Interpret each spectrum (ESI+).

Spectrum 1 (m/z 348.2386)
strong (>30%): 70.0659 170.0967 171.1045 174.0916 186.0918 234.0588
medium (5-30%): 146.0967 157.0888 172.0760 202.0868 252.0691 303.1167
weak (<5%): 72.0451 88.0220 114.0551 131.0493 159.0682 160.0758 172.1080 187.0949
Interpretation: Tentative formulas, best first: C17H34NO6+ 0.63. Assuming C17H34NO6+: fragments: 186.0918 C12H12NO+, 172.0760 C11H10NO+. Retention 1141 s.

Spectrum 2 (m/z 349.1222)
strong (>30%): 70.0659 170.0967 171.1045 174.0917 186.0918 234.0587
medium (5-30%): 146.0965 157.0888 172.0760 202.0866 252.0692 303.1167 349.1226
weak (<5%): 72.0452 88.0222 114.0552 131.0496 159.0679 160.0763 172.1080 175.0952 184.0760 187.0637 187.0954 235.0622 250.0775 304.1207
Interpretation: [M+H]+ of C17H20N2O4S; a weak lead is CN(C)c1cccc2c(S(=O)(=O)N3CCCC3C(=O)O)cccc12 or something close to it. Class: Naphthalenes. Confidence 0.52. Retention 1142 s.
Fragment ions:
70.0659 C4H8N+
146.0965 C10H12N+
172.0760 C11H10NO+ loss of C6H11NO3S
186.0918 C12H12NO+ loss of C5H9NO3S
202.0866 C12H12NO2+ loss of C5H9NO2S
234.0587 C12H12NO2S+ loss of C5H9NO2
252.0692 C12H14NO3S+ loss of C5H7NO
303.1167 C16H19N2O2S+ loss of CH2O2
349.1226 C17H21N2O4S+ precursor
Candidates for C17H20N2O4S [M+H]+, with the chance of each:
CN(C)c1cccc2c(S(=O)(=O)N3CCCC3C(=O)O)cccc12, p=36%
none of these, p=64%

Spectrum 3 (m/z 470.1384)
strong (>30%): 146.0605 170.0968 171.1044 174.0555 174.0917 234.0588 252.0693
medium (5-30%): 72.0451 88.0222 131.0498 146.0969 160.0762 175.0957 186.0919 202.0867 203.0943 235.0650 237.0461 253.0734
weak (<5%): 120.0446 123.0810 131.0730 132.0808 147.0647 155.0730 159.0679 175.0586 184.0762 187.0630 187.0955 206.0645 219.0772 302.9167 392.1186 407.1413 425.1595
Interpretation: Tentative formulas, best first: C23H24N3O6S+ 0.53. The first would be C23H23N3O6S as [M+H]+. Assuming C23H24N3O6S+: peaks explained: 234.0588 C12H12NO2S+, 206.0645 C11H12NOS+, 202.0867 C12H12NO2+, 186.0919 C12H12NO+, 174.0555 C10H8NO2+, 160.0762 C10H10NO+, 146.0969 C10H12N+, 146.0605 C9H8NO+, 131.0498 C9H7O+, 120.0446 C7H6NO+, 88.0222 C3H6NS+, 72.0451 C3H6NO+. Retention 1142 s.

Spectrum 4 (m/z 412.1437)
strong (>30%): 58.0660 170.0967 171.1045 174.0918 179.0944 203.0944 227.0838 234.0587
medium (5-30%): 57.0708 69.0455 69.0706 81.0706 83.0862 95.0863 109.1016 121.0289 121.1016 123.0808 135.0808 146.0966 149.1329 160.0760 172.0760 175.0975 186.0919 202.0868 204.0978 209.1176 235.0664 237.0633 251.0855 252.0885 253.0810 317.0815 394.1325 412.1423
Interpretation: Tentative formulas, best first: C19H26NO7S+ 0.56. The first would be C19H25NO7S as [M+H]+. Assuming C19H26NO7S+: fragments: 394.1325 C19H24NO6S+, 252.0885 C12H14NO5+, 234.0587 C12H12NO2S+, 209.1176 C12H17O3+, 202.0868 C12H12NO2+, 186.0919 C12H12NO+, 172.0760 C11H10NO+, 160.0760 C10H10NO+, 149.1329 C11H17+, 146.0966 C10H12N+, 135.0808 C9H11O+, 123.0808 C8H11O+, 121.1016 C9H13+, 121.0289 C7H5O2+, 109.1016 C8H13+, 95.0863 C7H11+, 83.0862 C6H11+, 81.0706 C6H9+, 69.0706 C5H9+, 58.0660 C3H8N+, 57.0708 C4H9+. Retention 1142 s.

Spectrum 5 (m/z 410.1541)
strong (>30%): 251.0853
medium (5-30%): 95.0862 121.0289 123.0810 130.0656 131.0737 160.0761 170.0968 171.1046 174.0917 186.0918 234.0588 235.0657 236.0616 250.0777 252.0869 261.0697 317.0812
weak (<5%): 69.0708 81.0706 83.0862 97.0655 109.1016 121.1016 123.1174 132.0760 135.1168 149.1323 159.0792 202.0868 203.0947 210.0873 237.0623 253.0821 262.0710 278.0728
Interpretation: By mass alone: 130.0656 C9H8N+, 123.0810 C8H11O+, 95.0862 C7H11+. Retention 1142 s.

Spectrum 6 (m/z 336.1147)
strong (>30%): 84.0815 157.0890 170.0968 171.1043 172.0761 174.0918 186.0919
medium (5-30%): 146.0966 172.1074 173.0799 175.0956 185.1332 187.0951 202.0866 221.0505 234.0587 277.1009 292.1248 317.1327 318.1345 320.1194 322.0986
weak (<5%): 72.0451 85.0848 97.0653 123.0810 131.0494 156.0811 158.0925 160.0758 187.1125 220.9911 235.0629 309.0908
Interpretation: By mass alone: 146.0966 C10H12N+, 84.0815 C5H10N+. Possible markers: 84.0815 (lysine or pipecolate immonium). Retention 1142 s.

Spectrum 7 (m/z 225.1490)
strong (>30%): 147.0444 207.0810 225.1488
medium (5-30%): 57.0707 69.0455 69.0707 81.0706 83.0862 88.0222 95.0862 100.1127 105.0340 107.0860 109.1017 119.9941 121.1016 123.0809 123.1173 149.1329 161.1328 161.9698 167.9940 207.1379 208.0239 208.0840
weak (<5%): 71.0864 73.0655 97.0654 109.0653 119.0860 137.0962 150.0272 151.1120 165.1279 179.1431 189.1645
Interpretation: Tentative composition C13H21O3+. Retention 1142 s.

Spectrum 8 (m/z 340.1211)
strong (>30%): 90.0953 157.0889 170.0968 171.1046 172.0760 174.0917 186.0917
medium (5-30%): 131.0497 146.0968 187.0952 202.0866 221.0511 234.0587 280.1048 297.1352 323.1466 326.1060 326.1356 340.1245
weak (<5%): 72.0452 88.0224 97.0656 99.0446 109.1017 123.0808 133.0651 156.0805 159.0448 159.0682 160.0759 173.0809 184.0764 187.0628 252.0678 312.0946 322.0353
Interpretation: By mass alone: 146.0968 C10H12N+. Tentative formulas, best first: C16H22NO5S+ 0.43. Retention 1142 s.

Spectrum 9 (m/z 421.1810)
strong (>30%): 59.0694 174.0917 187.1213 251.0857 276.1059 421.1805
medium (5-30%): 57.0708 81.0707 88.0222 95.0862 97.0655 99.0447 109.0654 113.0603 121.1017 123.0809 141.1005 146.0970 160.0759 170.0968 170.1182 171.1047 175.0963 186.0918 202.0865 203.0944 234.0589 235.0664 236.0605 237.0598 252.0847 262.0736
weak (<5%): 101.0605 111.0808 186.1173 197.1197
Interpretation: By mass alone: 146.0970 C10H12N+, 123.0809 C8H11O+, 121.1017 C9H13+, 113.0603 C6H9O2+, 111.0808 C7H11O+, 109.0654 C7H9O+, 101.0605 C5H9O2+, 99.0447 C5H7O2+, 97.0655 C6H9O+, 95.0862 C7H11+, 81.0707 C6H9+, 57.0708 C4H9+. Retention 1143 s.

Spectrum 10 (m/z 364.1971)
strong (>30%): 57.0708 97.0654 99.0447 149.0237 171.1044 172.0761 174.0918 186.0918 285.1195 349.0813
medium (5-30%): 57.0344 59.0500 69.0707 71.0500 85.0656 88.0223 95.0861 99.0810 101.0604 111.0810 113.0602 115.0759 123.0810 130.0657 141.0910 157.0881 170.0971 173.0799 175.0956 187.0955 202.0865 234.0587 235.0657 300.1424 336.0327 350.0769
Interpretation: By mass alone: 130.0657 C9H8N+, 123.0810 C8H11O+, 115.0759 C6H11O2+, 113.0602 C6H9O2+, 111.0810 C7H11O+, 101.0604 C5H9O2+, 99.0810 C6H11O+, 99.0447 C5H7O2+, 97.0654 C6H9O+, 95.0861 C7H11+, 85.0656 C5H9O+, 71.0500 C4H7O+, 69.0707 C5H9+, 59.0500 C3H7O+, 57.0708 C4H9+, 57.0344 C3H5O+. Possible markers: 130.0657 (indole methylene). Retention 1143 s.

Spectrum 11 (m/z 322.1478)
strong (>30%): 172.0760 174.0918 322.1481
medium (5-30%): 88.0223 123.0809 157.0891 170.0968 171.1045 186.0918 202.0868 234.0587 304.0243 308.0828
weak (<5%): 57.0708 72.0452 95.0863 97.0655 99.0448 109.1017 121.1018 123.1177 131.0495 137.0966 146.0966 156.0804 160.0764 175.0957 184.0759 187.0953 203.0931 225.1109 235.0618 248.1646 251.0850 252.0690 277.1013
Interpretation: Tentative formulas, best first: C17H24NO3S+ 0.82. The first would be C17H23NO3S as [M+H]+. Assuming C17H24NO3S+: peaks explained: 234.0587 C12H12NO2S+, 202.0868 C12H12NO2+, 186.0918 C12H12NO+, 184.0759 C12H10NO+, 172.0760 C11H10NO+, 160.0764 C10H10NO+, 146.0966 C10H12N+, 137.0966 C9H13O+, 131.0495 C9H7O+, 123.1177 C9H15+, 123.0809 C8H11O+, 121.1018 C9H13+, 109.1017 C8H13+, 99.0448 C5H7O2+, 97.0655 C6H9O+, 95.0863 C7H11+, 88.0223 C3H6NS+, 72.0452 C3H6NO+, 57.0708 C4H9+. Retention 1143 s.

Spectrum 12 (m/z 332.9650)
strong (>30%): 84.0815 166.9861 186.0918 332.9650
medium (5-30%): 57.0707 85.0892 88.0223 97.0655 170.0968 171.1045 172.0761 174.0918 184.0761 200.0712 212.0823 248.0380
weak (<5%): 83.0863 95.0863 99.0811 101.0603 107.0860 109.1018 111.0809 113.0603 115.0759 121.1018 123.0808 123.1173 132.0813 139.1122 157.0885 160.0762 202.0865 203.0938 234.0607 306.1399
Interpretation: By mass alone: 97.0655 C6H9O+, 84.0815 C5H10N+, 57.0707 C4H9+. Possible markers: 84.0815 (lysine or pipecolate immonium). Retention 1143 s.

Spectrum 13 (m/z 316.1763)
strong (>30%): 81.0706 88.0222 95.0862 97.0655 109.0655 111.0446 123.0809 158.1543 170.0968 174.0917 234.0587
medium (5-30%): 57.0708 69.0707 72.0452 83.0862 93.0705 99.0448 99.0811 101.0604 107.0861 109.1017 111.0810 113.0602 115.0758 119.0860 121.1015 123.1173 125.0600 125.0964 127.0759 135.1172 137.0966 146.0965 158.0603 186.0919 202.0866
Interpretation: By mass alone: 137.0966 C9H13O+, 135.1172 C10H15+, 127.0759 C7H11O2+, 123.1173 C9H15+, 123.0809 C8H11O+, 121.1015 C9H13+, 119.0860 C9H11+, 115.0758 C6H11O2+, 113.0602 C6H9O2+, 111.0810 C7H11O+, 111.0446 C6H7O2+, 109.1017 C8H13+, 109.0655 C7H9O+, 107.0861 C8H11+, 101.0604 C5H9O2+, 99.0811 C6H11O+, 99.0448 C5H7O2+, 97.0655 C6H9O+, 95.0862 C7H11+, 93.0705 C7H9+, 83.0862 C6H11+, 81.0706 C6H9+, 72.0452 C3H6NO+, 69.0707 C5H9+, 57.0708 C4H9+. Tentative formulas, best first: C15H26NO6+ 0.44. Retention 1143 s.

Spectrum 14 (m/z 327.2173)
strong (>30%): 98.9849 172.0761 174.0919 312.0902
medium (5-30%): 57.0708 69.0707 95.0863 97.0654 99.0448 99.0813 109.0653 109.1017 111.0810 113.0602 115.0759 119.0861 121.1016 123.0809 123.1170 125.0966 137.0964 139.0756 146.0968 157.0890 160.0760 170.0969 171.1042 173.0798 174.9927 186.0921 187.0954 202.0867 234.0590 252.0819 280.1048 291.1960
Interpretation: Tentative composition C18H31O5+. This ion alone may not settle the call. Some main peaks are unassigned, so the spectrum may be mixed. Retention 1144 s.

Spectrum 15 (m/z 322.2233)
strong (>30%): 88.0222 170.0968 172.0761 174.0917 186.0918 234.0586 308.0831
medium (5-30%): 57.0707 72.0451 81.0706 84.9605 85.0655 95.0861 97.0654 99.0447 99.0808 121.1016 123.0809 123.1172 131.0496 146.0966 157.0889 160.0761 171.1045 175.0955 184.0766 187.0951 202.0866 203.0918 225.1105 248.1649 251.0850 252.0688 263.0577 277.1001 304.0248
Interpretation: By mass alone: 121.1016 C9H13+, 99.0808 C6H11O+, 99.0447 C5H7O2+, 97.0654 C6H9O+, 95.0861 C7H11+, 85.0655 C5H9O+, 81.0706 C6H9+, 72.0451 C3H6NO+, 57.0707 C4H9+. Retention 1144 s.

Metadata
Source given for the study: environmental samples
Run details: method: amino acid targeted analysis; material: fracking fluid
Data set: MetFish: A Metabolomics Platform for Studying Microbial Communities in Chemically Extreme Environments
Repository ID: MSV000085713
